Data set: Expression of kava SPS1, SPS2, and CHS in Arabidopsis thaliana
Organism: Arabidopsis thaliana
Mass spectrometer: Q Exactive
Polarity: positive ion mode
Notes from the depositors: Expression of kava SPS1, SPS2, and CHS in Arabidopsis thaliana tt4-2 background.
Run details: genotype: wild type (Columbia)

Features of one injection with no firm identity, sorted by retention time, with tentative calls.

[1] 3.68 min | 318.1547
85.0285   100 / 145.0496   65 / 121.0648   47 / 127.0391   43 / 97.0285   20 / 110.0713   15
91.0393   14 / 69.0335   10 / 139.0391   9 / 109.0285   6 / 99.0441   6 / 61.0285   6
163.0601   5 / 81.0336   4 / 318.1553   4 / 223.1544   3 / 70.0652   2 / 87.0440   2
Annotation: Tentatively Salidroside, OCC1OC(OCCc2ccc(O)cc2)C(O)C(O)C1O or a related isomer (C14H20O7, [M+NH4]+). Class: Organooxygen compounds. (p = 0.67).
Fragment ions: m/z 318.1553 precursor | m/z 163.0601 C6H11O5+ (C8H13NO2 lost) | m/z 145.0496 C6H9O4+ (C8H15NO3 lost) | m/z 139.0391 C7H7O3+ (C7H17NO4 lost) | m/z 127.0391 C6H7O3+ (C8H17NO4 lost) | m/z 121.0648 C8H9O+ (C6H15NO6 lost) | m/z 109.0285 C6H5O2+ | m/z 99.0441 C5H7O2+ | m/z 97.0285 C5H5O2+ | m/z 91.0393 C3H7O3+ | m/z 85.0285 C4H5O2+ | m/z 81.0336 C5H5O+ | m/z 69.0335 C4H5O+ | m/z 61.0285 C2H5O2+
Candidates for C14H20O7 [M+NH4]+, with the chance of each: Salidroside, OCC1OC(OCCc2ccc(O)cc2)C(O)C(O)C1O (0.67) | OCCc1ccc(OC2OC(CO)C(O)C(O)C2O)cc1 (0.09) | other (0.24)

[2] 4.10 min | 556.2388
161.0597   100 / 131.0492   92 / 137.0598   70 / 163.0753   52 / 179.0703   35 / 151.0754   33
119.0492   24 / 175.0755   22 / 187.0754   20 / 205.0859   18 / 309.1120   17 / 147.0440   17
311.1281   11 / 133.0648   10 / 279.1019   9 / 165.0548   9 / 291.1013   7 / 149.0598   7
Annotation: Tentatively COc1cc(C(OC2OC(CO)C(O)C(O)C2O)C(CO)Oc2ccc(C=CCO)cc2OC)ccc1O or a related isomer (C26H34O12, [M+NH4]+). (p = 0.53).
Fragment ions: m/z 291.1013 C19H15O3+ | m/z 279.1019 C18H15O3+ | m/z 205.0859 C12H13O3+ | m/z 187.0754 C12H11O2+ | m/z 179.0703 C10H11O3+ | m/z 175.0755 C11H11O2+ | m/z 165.0548 C9H9O3+ | m/z 163.0753 C10H11O2+ | m/z 161.0597 C10H9O2+ | m/z 151.0754 C9H11O2+ | m/z 149.0598 C9H9O2+ | m/z 147.0440 C9H7O2+ | m/z 137.0598 C8H9O2+ | m/z 133.0648 C9H9O+ | m/z 131.0492 C9H7O+ | m/z 119.0492 C8H7O+
Candidates for C26H34O12 [M+NH4]+, with the chance of each: Citrusin A, COc1cc(C=CCO)ccc1OC(CO)C(O)c1ccc(OC2OC(CO)C(O)C(O)C2O)c(OC)c1 (0.30) | COc1ccc(C(OC2OC(CO)C(O)C(O)C2O)C(CO)Oc2ccc(C=CCO)cc2OC)cc1O (0.13) | COc1cc(C(OC2OC(CO)C(O)C(O)C2O)C(CO)Oc2ccc(C=CCO)cc2OC)ccc1O (0.11) | COc1cc(C(O)C(CO)Oc2ccc(C=CCOC3OC(CO)C(O)C(O)C3O)cc2OC)ccc1O (0.07) | COc1cc(C(O)C(COC2OC(CO)C(O)C(O)C2O)Oc2ccc(C=CCO)cc2OC)ccc1O (0.07) | other (0.32)

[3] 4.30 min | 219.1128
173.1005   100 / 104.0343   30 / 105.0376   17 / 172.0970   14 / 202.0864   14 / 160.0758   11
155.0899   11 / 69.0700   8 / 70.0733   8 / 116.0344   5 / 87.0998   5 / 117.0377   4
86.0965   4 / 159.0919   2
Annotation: Ion C12H15N2O2+, likely [M+H]+ of C12H14N2O2; structure open. Some main peaks are unassigned, so the spectrum may be mixed.

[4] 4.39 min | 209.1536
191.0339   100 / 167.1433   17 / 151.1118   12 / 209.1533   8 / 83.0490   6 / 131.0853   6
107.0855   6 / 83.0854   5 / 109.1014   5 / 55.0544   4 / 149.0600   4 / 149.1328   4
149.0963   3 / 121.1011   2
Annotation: Ion formula probably C13H21O2+. The call may need more than this one scan. Some main peaks are unassigned, so the spectrum may be mixed.

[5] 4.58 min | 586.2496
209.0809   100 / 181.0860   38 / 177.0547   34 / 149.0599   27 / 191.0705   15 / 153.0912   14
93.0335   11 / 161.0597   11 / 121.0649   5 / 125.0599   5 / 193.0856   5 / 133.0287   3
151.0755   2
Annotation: Tentatively Citrusin B, COc1cc(C(O)C(CO)Oc2c(OC)cc(C=CCO)cc2OC)ccc1OC1OC(CO)C(O)C(O)C1O or a related isomer (C27H36O13, [M+NH4]+). (p = 0.52).
Fragment ions: m/z 209.0809 C11H13O4+ | m/z 193.0856 C11H13O3+ | m/z 191.0705 C11H11O3+ | m/z 181.0860 C10H13O3+ | m/z 177.0547 C10H9O3+ | m/z 161.0597 C10H9O2+ | m/z 153.0912 C9H13O2+ | m/z 149.0599 C9H9O2+ | m/z 125.0599 C7H9O2+ | m/z 121.0649 C8H9O+ | m/z 93.0335 C6H5O+
Candidates for C27H36O13 [M+NH4]+, with the chance of each: Citrusin B, COc1cc(C(O)C(CO)Oc2c(OC)cc(C=CCO)cc2OC)ccc1OC1OC(CO)C(O)C(O)C1O (0.30) | Guaiacylglycerol beta-sinapyl ether 7-O-glucoside, COc1cc(C(OC2OC(CO)C(O)C(O)C2O)C(CO)Oc2c(OC)cc(C=CCO)cc2OC)ccc1O (0.11) | COc1cc(C(O)C(CO)Oc2c(OC)cc(C=CCOC3OC(CO)C(O)C(O)C3O)cc2OC)ccc1O (0.03) | other (0.56)

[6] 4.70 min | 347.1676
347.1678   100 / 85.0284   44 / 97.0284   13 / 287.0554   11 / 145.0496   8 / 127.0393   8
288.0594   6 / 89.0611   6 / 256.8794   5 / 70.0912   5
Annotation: Tentatively CCCCOCCOCCOC1OC(CO)C(O)C(O)C1O or a related isomer (C14H28O8, [M+Na]+). Class: Organooxygen compounds. Another ion of the same compound would help confirm this. (p = 0.70).
Fragment ions: m/z 347.1678 precursor | m/z 145.0496 C6H9O4+ | m/z 127.0393 C6H7O3+ | m/z 97.0284 C5H5O2+ | m/z 85.0284 C4H5O2+

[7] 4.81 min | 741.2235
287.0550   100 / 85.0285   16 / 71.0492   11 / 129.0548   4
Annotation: Tentatively CC1OC(Oc2c(-c3ccc(O)cc3)oc3cc(OC4OC(CO)C(O)C(O)C4OC4OC(C)C(O)C(O)C4O)cc(O)c3c2=O)C(O)C(O)C1O or a related isomer (C33H40O19, [M+H]+). Class: Flavonoids. (p = 0.53).
Fragment ions: m/z 287.0550 C15H11O6+ | m/z 129.0548 C6H9O3+ | m/z 85.0285 C4H5O2+ | m/z 71.0492 C4H7O+
Candidates for C33H40O19 [M+H]+, with the chance of each: Kaempferol-3-Glucoside-2''-Rhamnoside-7-Rhamnoside, CC1OC(Oc2cc(O)c3c(=O)c(OC4OC(CO)C(O)C(O)C4OC4OC(C)C(O)C(O)C4O)c(-c4ccc(O)cc4)oc3c2)C(O)C(O)C1O (0.16) | CC1OC(Oc2cc(O)c3c(=O)c(OC4OC(C)C(O)C(O)C4OC4OC(CO)C(O)C(O)C4O)c(-c4ccc(O)cc4)oc3c2)C(O)C(O)C1O (0.10) | CC1OC(Oc2c(-c3ccc(O)cc3)oc3cc(OC4OC(CO)C(O)C(O)C4OC4OC(C)C(O)C(O)C4O)cc(O)c3c2=O)C(O)C(O)C1O (0.09) | CC1OC(Oc2cc(O)c3c(=O)c(OC4OC(C)C(OC5OC(CO)C(O)C(O)C5O)C(O)C4O)c(-c4ccc(O)cc4)oc3c2)C(O)C(O)C1O (0.08) | other (0.57)

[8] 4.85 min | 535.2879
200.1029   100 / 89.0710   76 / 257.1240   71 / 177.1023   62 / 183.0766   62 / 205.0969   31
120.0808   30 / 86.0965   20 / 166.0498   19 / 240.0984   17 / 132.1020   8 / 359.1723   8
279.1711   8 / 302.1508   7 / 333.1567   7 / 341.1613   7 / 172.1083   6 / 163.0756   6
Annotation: Ion formula probably C25H39N6O7+. (p = 0.57).
Fragment ions: m/z 359.1723 C18H23N4O4+ (C7H16N2O3 lost) | m/z 341.1613 C18H21N4O3+ (C7H18N2O4 lost) | m/z 333.1567 C16H21N4O4+ | m/z 302.1508 C16H20N3O3+ | m/z 279.1711 C15H23N2O3+ | m/z 257.1240 C10H17N4O4+ | m/z 240.0984 C10H14N3O4+ | m/z 205.0969 C11H13N2O2+ | m/z 200.1029 C8H14N3O3+ | m/z 183.0766 C8H11N2O3+ | m/z 177.1023 C10H13N2O+ | m/z 172.1083 C7H14N3O2+ | m/z 166.0498 C8H8NO3+ | m/z 163.0756 C10H11O2+ | m/z 132.1020 C6H14NO2+ | m/z 120.0808 C8H10N+ | m/z 89.0710 C3H9N2O+ | m/z 86.0965 C5H12N+
